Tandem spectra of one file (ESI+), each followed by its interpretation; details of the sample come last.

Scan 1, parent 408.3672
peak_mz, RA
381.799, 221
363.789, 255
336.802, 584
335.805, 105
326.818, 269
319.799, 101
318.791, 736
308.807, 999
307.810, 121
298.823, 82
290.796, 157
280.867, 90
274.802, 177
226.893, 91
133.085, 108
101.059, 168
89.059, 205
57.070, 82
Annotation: Composition C22H50NO5+; not identified further. This scan alone may not settle the call. Some main peaks are unassigned, so the spectrum may be mixed. Elutes at 3.4 min.

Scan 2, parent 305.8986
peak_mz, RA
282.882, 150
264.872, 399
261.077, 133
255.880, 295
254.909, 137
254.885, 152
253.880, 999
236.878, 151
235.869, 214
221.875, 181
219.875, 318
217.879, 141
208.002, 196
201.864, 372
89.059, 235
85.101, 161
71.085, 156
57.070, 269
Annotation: Reads as inorganic or metal-containing ion. Elutes at 3.4 min.

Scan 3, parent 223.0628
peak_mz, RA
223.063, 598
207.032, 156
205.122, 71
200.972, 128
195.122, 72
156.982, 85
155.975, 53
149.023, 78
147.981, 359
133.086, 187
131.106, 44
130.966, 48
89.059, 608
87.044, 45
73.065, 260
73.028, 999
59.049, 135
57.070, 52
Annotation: Small ions: 89.059 C4H9O2+, 73.065 C4H9O+, 73.028 C3H5O2+. Elutes at 3.5 min.

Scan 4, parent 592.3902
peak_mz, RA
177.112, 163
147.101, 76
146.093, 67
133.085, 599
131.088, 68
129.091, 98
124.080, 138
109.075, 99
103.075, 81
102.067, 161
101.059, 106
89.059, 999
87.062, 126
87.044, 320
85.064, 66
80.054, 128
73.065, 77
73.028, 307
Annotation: Small ions: 89.059 C4H9O2+, 87.044 C4H7O2+, 73.028 C3H5O2+. Elutes at 3.5 min.

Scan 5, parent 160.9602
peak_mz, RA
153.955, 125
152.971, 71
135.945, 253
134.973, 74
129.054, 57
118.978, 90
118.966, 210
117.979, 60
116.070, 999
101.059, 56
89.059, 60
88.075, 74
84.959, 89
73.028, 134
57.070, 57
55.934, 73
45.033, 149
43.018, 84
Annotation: Unknown. Elutes at 3.4 min.

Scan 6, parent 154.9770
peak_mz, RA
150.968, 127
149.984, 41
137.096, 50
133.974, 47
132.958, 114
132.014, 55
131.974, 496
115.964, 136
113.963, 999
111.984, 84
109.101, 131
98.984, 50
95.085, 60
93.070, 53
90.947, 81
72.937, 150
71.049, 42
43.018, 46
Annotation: Probably not a sample metabolite as such: iron adduct ion, FeC3H5N3O+. Elutes at 3.4 min.

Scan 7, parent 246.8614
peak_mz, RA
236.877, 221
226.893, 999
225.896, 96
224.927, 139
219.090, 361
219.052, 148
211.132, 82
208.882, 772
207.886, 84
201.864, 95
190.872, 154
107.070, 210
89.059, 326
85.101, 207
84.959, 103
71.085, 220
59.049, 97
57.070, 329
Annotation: Not annotated. Elutes at 3.4 min.

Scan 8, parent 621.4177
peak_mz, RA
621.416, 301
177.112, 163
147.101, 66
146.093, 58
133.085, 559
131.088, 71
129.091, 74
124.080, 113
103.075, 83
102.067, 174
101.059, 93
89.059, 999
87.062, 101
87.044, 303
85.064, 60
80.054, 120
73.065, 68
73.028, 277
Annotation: Tentative formulas, best first: C32H61O11+, score 0.24. Small ions: 89.059 C4H9O2+, 87.044 C4H7O2+, 73.028 C3H5O2+. Elutes at 3.5 min.

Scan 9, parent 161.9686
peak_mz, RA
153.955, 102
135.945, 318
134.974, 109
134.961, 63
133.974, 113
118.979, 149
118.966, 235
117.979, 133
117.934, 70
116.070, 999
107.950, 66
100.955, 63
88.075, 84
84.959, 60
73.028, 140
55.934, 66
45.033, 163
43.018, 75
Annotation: Reads as inorganic or metal-containing ion. Elutes at 3.4 min.

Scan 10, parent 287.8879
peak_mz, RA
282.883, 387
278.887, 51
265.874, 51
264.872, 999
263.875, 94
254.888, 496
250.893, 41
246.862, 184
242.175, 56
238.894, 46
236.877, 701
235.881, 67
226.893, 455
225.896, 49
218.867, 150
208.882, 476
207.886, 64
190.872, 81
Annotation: Reads as inorganic or metal-containing ion. Elutes at 3.4 min.

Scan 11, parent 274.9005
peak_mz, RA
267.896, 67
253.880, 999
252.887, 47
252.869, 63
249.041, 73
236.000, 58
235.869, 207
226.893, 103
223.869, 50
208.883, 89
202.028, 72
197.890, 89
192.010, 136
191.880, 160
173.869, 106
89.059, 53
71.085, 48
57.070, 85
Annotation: Small ions: 57.070 C4H9+. Elutes at 3.4 min.

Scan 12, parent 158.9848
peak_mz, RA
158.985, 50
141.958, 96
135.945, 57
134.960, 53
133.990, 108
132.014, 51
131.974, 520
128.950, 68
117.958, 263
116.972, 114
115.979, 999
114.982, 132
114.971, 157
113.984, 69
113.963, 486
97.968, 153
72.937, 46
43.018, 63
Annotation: Reads as inorganic or metal-containing ion. Elutes at 3.4 min.

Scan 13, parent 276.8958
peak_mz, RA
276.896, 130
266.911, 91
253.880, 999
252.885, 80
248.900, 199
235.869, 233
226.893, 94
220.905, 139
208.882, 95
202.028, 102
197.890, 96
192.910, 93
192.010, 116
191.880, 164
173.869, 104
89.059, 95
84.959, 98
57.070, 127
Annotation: Reads as inorganic or metal-containing ion. Elutes at 3.4 min.

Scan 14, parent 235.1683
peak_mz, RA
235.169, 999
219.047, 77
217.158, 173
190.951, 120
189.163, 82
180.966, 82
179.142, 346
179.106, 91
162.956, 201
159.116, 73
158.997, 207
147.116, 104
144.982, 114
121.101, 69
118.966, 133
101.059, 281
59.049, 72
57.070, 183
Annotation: Fragment formulas: 179.142 C12H19O+, 101.059 C5H9O2+. C15H23O2+; most likely C15H22O2 as [M+H]+. No structure assigned. Elutes at 3.5 min.

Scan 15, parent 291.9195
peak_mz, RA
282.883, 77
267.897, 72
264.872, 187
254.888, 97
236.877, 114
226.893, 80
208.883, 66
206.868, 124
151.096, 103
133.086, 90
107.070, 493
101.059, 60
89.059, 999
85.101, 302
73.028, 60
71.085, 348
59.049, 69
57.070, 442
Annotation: Small ions: 89.059 C4H9O2+, 71.085 C5H11+, 57.070 C4H9+. Elutes at 3.4 min.

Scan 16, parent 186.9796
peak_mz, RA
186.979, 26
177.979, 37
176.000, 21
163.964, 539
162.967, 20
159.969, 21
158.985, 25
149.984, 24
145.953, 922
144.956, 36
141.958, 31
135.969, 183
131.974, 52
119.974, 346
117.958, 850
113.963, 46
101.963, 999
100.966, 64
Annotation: Reads as inorganic or metal-containing ion. Elutes at 3.4 min.

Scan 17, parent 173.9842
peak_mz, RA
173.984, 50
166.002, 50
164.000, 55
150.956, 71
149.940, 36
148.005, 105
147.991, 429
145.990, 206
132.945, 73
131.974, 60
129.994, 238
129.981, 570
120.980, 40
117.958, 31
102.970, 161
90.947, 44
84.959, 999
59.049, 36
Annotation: Reads as inorganic or metal-containing ion. This scan alone may not settle the call. Elutes at 3.4 min.

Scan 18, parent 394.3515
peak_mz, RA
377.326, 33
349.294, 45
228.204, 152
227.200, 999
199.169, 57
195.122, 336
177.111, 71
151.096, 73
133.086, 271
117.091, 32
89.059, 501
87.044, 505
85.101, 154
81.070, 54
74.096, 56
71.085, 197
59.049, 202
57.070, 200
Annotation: Main product ions: 195.122 C8H19O5+, 87.044 C4H7O2+. Ion formula probably C21H48NO5+. Elutes at 3.5 min.

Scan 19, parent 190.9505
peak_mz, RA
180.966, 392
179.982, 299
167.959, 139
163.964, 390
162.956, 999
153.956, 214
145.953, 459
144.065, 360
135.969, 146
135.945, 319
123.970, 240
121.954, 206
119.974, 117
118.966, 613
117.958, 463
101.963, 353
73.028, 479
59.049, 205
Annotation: Reads as inorganic or metal-containing ion. Elutes at 3.4 min.

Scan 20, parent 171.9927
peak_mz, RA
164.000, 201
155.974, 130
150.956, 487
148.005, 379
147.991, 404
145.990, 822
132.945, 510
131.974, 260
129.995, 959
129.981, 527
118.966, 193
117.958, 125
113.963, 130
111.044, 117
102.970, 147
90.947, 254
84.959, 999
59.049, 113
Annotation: Unassigned. Elutes at 3.4 min.

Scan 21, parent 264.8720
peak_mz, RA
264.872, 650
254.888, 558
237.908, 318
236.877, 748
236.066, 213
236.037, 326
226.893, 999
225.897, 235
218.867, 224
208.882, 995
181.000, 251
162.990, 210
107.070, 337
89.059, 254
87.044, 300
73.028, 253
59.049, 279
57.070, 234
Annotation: Losses from the precursor: CO to 236.877, CH2O2 to 218.867. Small ions: 59.049 C3H7O+, 57.070 C4H9+. Elutes at 3.4 min.

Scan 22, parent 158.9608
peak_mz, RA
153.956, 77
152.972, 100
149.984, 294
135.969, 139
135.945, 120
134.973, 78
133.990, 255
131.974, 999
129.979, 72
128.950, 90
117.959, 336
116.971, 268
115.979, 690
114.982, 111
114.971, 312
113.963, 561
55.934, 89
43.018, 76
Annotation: Reads as inorganic or metal-containing ion. Elutes at 3.4 min.

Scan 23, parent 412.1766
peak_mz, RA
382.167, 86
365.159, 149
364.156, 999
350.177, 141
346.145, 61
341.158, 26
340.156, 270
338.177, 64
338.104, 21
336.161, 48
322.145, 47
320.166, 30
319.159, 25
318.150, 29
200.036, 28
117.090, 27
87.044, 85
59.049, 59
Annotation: Tentative formulas, best first: C20H30NO6S+, score 0.11. Small ions: 87.044 C4H7O2+, 59.049 C3H7O+. Elutes at 3.4 min.

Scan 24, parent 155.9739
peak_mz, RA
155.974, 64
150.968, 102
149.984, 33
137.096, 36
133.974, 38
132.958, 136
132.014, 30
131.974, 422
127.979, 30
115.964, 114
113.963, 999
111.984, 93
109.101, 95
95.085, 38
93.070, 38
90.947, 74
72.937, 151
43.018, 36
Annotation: Probably not a sample metabolite as such: iron adduct ion, FeC4H6NO2+. Elutes at 3.4 min.

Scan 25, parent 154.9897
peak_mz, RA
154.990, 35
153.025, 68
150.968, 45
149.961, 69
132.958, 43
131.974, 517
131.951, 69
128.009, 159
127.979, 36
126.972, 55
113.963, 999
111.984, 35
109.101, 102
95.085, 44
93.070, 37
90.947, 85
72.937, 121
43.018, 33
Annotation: Reads as inorganic or metal-containing ion. Elutes at 3.4 min.

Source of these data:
Source: Archangium primigenium
Mass spectrometer: Orbitrap Fusion
Sample: method: Orbitrap Fusion
Project: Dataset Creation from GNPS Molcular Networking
